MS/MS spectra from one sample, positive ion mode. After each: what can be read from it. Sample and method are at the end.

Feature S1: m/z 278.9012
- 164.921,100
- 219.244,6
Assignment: Likely inorganic or metal-containing ion. Estimated probability 0.80. Observed at 0.9 min.

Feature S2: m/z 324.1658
- 130.087,100 <C6H12NO2+>
- 292.139,70 <C12H22NO7+>
- 306.155,65 <C13H24NO7+>
- 74.097,62 <C4H12N+>
- 74.061,58 <C3H8NO+>
- 87.045,37 <C4H7O2+>
- 98.060,31 <C5H8NO+>
- 274.129,29 <C12H20NO6+>
- 88.076,25 <C4H10NO+>
- 58.066,25 <C3H8N+>
- 116.071,24 <C5H10NO2+>
- 80.949,19
- 238.974,18
- 144.102,18 <C7H14NO2+>
Assignment: C13H26NO8+; most likely C13H25NO8 as [M+H]+. No structure assigned. Estimated probability 0.81. Observed at 0.8 min.

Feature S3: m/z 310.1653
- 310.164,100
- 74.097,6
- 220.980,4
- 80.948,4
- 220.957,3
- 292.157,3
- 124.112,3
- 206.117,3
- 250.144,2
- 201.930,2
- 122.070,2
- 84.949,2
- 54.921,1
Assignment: Best ion formula, uncertain: C16H24NO5+. A better scan would help confirm this. Observed at 0.9 min.

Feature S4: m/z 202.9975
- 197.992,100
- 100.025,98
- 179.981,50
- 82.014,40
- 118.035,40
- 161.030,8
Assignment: Reads as magnesium adduct ion (MgC4H7N2O4S+). Estimated probability 0.50. Observed at 0.9 min.

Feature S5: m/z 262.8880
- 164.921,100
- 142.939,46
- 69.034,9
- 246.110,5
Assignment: Likely inorganic or metal-containing ion. Estimated probability 0.80. Observed at 0.8 min.

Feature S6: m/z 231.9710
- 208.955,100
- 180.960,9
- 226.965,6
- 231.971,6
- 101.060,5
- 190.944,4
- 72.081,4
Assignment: Likely inorganic or metal-containing ion. Estimated probability 0.80. Observed at 0.8 min.

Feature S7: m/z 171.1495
- 89.071,100 <C3H9N2O+>
- 171.149,99 <C9H19N2O+ precursor>
- 72.045,93 <C3H6NO+>
- 83.086,25 <C6H11+>
- 55.055,15 <C4H7+>
- 140.107,10 <C8H14NO+>
- 147.945,7
- 126.956,6
- 129.934,5
Assignment: C9H19N2O+; most likely C9H18N2O as [M+H]+. No structure assigned. Estimated probability 0.89. Observed at 0.9 min.
Candidates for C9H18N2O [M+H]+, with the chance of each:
- 3-Cyclohexyl-1,1-dimethylurea, CN(C)C(=O)NC1CCCCC1, p=0.14
- other, p=0.86

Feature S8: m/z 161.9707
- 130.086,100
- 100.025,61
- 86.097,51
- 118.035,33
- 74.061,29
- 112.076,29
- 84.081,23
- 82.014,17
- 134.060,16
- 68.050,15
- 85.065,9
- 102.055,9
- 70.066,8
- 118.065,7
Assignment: Mass differences fit SO3 to 82.014. Observed at 0.8 min.

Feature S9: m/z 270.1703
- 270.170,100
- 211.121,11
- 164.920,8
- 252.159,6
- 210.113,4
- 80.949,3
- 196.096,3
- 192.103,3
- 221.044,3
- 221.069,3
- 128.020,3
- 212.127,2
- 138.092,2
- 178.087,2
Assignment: Best ion formula, uncertain: C14H24NO4+. Observed at 0.9 min.

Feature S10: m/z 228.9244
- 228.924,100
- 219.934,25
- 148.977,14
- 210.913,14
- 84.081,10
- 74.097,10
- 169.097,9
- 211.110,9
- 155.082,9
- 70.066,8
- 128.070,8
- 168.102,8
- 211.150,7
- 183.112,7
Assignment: Likely inorganic or metal-containing ion. A better scan would help confirm this. Estimated probability 0.78. Observed at 0.9 min.

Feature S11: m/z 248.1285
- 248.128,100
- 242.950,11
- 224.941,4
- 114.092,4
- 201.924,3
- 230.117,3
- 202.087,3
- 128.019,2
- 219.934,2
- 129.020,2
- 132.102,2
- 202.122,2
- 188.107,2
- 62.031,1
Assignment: Mass differences fit CH2O2 to 202.122, C2H6O to 202.087, C2H4O2 to 188.107. Fragments with one fitting formula: 114.092 C6H12NO+. Observed at 0.9 min.

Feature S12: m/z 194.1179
- 194.117,100 <C11H16NO2+ precursor>
- 135.044,27 <C8H7O2+>
- 176.107,15
- 100.025,10
- 58.066,9 <C3H8N+>
- 113.964,7
- 176.070,6
- 148.076,5 <C9H10NO+>
- 176.143,4
- 166.086,4 <C9H12NO2+>
- 118.035,4
- 84.081,4 <C5H10N+>
- 136.112,4 <C9H14N+>
- 74.097,3 <C4H12N+>
Assignment: Best ion formula, uncertain: C11H16NO2+. Estimated probability 0.79. Observed at 0.9 min.

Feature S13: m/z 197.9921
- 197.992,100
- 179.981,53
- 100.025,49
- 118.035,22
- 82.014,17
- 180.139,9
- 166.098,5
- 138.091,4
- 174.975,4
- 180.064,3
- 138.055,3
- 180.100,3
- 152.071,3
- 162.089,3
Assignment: Mass differences fit H2O to 179.981, SO3 to 118.035. Observed at 0.9 min.

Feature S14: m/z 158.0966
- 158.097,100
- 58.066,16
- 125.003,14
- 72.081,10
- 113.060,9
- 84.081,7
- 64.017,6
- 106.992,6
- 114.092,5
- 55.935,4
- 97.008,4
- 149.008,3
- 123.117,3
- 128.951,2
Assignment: Fragments with one fitting formula: 84.081 C5H10N+. Observed at 0.8 min.

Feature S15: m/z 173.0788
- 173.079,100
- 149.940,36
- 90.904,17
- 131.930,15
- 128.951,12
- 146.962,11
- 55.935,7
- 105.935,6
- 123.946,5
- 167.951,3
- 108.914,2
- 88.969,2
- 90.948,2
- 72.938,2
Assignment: Likely inorganic or metal-containing ion. Estimated probability 0.80. Observed at 0.9 min.

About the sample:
Source given for the study: environmental samples
Acquired on: Q Exactive
Preparation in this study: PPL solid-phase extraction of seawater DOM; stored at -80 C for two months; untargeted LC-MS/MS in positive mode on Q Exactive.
Method: LC-MS/MS positive mode, Q Exactive
Setting: CTD cast seawater
Material: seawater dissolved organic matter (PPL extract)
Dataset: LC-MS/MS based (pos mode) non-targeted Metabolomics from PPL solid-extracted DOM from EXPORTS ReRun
Tags: dom, EXPORTS, Marine Metabolomics
